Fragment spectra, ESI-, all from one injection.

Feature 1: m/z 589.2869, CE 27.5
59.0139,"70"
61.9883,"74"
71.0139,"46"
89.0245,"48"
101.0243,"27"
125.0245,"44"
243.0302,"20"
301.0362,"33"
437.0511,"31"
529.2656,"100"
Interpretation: Mass differences fit C2H4O2 to 529.2656. Fragments: 529.2656 C26H41O11-, 301.0362 C15H9O7-, 125.0245 C6H5O3-, 89.0245 C3H5O3-, 71.0139 C3H3O2-, 59.0139 C2H3O2-. Best ion formula, uncertain: C28H45O13-. (p = 0.88).

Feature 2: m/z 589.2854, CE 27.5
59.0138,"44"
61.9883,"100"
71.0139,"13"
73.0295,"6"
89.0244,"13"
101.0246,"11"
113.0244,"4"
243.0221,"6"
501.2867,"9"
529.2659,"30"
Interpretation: Mass differences fit C2H4O2 to 529.2659. Ion formula C28H45O13-; adduct and structure open. (p = 0.99).

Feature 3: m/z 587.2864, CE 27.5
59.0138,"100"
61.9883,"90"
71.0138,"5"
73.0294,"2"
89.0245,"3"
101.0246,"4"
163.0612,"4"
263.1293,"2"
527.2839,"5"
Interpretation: Best ion formula, uncertain: C32H43O10-. (p = 0.51).

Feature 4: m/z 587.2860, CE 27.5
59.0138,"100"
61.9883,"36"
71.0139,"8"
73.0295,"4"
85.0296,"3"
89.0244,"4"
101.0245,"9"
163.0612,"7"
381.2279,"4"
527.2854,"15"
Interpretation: Best ion formula, uncertain: C32H43O10-. (p = 0.51).

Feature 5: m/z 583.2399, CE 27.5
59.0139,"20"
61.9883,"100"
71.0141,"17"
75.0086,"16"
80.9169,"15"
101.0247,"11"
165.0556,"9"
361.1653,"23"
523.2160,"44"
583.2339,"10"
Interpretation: Main product ions: 101.0247 C4H5O3-, 75.0086 C2H3O3-, 71.0141 C3H3O2-, 59.0139 C2H3O2-. Ion formula C28H39O13-; adduct and structure open.

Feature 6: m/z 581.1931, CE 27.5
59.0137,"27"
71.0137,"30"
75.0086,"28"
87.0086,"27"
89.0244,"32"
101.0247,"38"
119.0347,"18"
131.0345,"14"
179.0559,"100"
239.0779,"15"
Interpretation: Low-mass fragments fit 101.0247 C4H5O3-, 89.0244 C3H5O3-, 87.0086 C3H3O3-, 75.0086 C2H3O3-, 71.0137 C3H3O2-.

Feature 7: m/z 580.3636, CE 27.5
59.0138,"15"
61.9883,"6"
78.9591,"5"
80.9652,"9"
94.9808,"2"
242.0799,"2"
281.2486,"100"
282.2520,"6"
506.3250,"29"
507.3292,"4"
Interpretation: Main product ions: 506.3250 C25H49NO7P-, 281.2486 C18H33O2-, 78.9591 O3P-, 59.0138 C2H3O2-. A weak lead: LPC 18:1, C26H52NO7P, [M+CH3COO]-. (p = 0.58).

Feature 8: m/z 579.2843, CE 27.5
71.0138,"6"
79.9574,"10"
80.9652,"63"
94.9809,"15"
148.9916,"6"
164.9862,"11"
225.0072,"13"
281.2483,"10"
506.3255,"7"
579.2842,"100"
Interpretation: Probably SQMG 18:2, C27H48O11S, as [M-H]-. (p = 0.84).

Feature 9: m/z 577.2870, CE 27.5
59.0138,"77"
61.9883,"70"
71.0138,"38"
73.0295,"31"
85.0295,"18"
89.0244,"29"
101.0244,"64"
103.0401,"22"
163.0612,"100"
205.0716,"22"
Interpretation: Assigned ions: 163.0612 C6H11O5-, 101.0244 C4H5O3-, 89.0244 C3H5O3-, 73.0295 C3H5O2-, 71.0138 C3H3O2-, 59.0138 C2H3O2-. Best ion formula, uncertain: C27H45O13-. (p = 0.81).

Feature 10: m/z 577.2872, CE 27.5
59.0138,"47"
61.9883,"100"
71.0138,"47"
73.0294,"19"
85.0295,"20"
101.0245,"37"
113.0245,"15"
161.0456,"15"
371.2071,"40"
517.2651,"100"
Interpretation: Ion formula C27H45O13-; adduct and structure open.

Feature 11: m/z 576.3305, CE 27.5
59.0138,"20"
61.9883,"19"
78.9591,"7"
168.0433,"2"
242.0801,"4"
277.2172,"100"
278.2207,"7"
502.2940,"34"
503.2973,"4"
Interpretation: Fragments: 502.2940 C25H45NO7P-, 277.2172 C18H29O2-, 59.0138 C2H3O2-. Best ion formula, uncertain: C28H51NO9P-. Likely class: Glycerophospholipids. (p = 0.85).

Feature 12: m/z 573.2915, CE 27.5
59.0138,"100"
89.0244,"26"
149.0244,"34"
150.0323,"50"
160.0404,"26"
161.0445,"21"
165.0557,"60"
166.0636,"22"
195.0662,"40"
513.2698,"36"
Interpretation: Best ion formula, uncertain: C28H45O12-. (p = 0.81).

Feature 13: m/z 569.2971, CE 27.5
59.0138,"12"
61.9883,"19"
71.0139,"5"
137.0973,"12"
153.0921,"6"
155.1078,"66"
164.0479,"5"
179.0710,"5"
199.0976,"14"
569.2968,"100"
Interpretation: Main product ions: 199.0976 C10H15O4-, 155.1078 C9H15O2-, 59.0138 C2H3O2-. Best ion formula, uncertain: C29H45O11-. (p = 0.51).

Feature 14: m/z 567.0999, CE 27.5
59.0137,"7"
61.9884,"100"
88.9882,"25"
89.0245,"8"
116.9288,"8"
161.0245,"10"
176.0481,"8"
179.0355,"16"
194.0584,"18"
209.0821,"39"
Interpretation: Low-mass fragments fit 89.0245 C3H5O3-, 59.0137 C2H3O2-.

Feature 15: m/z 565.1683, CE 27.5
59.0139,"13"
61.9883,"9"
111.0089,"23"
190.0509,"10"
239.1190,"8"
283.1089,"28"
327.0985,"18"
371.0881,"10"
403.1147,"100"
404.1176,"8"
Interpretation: Best ion formula, uncertain: C25H29N2O13-. (p = 0.59).

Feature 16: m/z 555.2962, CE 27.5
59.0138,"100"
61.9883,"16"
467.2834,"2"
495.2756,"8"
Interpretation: Assigned ions: 495.2756 C30H39O6-, 59.0138 C2H3O2-. Best ion formula, uncertain: C32H43O8-. (p = 0.84).

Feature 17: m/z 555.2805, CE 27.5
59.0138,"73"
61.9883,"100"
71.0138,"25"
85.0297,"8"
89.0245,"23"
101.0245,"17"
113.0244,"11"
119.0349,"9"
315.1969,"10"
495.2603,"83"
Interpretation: Mass differences fit C2H4O2 to 495.2603. Fragments: 495.2603 C26H39O9-, 113.0244 C5H5O3-, 101.0245 C4H5O3-, 89.0245 C3H5O3-, 71.0138 C3H3O2-, 59.0138 C2H3O2-. Ion formula C28H43O11-; adduct and structure open. (p = 0.98).

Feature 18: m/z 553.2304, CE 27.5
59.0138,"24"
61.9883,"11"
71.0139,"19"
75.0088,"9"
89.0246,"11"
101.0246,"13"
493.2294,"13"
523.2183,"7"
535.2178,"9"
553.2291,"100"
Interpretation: Low-mass fragments fit 101.0246 C4H5O3-, 89.0246 C3H5O3-, 75.0088 C2H3O3-, 71.0139 C3H3O2-, 59.0138 C2H3O2-. Candidate ion formulas, none certain: C27H37O12-, score 0.89.

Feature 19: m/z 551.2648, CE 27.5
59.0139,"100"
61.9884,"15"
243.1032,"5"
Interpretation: Peaks explained: 243.1032 C15H15O3-, 59.0139 C2H3O2-. Best ion formula, uncertain: C32H39O8-. (p = 0.81).

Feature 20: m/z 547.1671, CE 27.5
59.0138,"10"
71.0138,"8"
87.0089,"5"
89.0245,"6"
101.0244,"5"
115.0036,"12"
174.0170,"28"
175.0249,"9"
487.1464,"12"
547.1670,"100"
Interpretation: Mass differences fit C2H4O2 to 487.1464. Assigned ions: 487.1464 C21H27O13-, 115.0036 C4H3O4-. Best ion formula, uncertain: C23H31O15-. (p = 0.77).

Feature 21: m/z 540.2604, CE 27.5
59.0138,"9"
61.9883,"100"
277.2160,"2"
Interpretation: Low-mass fragments fit 59.0138 C2H3O2-. Candidate ion formulas, none certain: C30H38NO8-, score 0.78.

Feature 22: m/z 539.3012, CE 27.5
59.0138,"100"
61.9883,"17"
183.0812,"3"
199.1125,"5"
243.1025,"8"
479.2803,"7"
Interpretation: Fragment formulas: 479.2803 C30H39O5-, 243.1025 C15H15O3-, 199.1125 C14H15O-, 59.0138 C2H3O2-. Best ion formula, uncertain: C32H43O7-. (p = 0.88).

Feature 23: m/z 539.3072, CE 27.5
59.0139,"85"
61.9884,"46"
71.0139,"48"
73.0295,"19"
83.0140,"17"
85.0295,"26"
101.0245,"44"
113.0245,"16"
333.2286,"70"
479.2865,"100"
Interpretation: Mass differences fit C2H4O2 to 479.2865. Fragment formulas: 479.2865 C23H43O10-, 333.2286 C17H33O6-, 59.0139 C2H3O2-. Best ion formula, uncertain: C25H47O12-. (p = 0.60).

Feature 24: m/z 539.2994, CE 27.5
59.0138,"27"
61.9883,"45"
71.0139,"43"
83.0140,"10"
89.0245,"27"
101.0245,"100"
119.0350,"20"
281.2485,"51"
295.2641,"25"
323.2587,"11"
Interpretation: Low-mass fragments fit 119.0350 C4H7O4-, 101.0245 C4H5O3-, 89.0245 C3H5O3-, 71.0139 C3H3O2-, 59.0138 C2H3O2-.

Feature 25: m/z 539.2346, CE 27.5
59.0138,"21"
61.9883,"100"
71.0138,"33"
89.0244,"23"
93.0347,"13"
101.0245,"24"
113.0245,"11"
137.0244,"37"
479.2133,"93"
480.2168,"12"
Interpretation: Mass differences fit C2H4O2 to 479.2133. Fragments: 479.2133 C21H35O12-, 137.0244 C7H5O3-. Ion formula C23H39O14-; adduct and structure open. (p = 0.99).

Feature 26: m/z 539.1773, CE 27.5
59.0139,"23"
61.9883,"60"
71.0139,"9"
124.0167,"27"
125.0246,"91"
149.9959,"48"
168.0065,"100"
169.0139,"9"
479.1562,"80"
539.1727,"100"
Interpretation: Mass differences fit C2H4O2 to 479.1562. Low-mass fragments fit 125.0246 C6H5O3-, 71.0139 C3H3O2-, 59.0139 C2H3O2-.

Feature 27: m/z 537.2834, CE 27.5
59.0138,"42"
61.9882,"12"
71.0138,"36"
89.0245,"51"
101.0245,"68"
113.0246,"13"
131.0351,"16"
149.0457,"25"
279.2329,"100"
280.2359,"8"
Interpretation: Low-mass fragments fit 149.0457 C5H9O5-, 101.0245 C4H5O3-, 89.0245 C3H5O3-, 71.0138 C3H3O2-, 59.0138 C2H3O2-.

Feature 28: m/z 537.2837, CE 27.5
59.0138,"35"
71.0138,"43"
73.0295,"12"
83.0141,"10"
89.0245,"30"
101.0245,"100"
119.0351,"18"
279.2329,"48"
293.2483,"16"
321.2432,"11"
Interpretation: Low-mass fragments fit 119.0351 C4H7O4-, 101.0245 C4H5O3-, 89.0245 C3H5O3-, 71.0138 C3H3O2-, 59.0138 C2H3O2-.

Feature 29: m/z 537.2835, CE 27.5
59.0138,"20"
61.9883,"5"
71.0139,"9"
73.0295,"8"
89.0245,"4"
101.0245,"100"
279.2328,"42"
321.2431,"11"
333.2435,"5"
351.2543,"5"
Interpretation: Low-mass fragments fit 101.0245 C4H5O3-, 73.0295 C3H5O2-, 71.0139 C3H3O2-, 59.0138 C2H3O2-.

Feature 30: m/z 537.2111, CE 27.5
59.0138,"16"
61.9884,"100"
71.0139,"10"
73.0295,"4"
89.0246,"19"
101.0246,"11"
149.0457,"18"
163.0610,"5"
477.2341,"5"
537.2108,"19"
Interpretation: Peaks explained: 149.0457 C5H9O5-, 101.0246 C4H5O3-, 89.0246 C3H5O3-, 59.0138 C2H3O2-. Best ion formula, uncertain: C24H38ClO11-. Some main peaks are unassigned, so the spectrum may be mixed.

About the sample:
Species named by the depositors: Laurus nobilis
Instrument: Q Exactive
Data set: Reference metabolome of Laurus nobilis, several tissues, redundant spectra removed
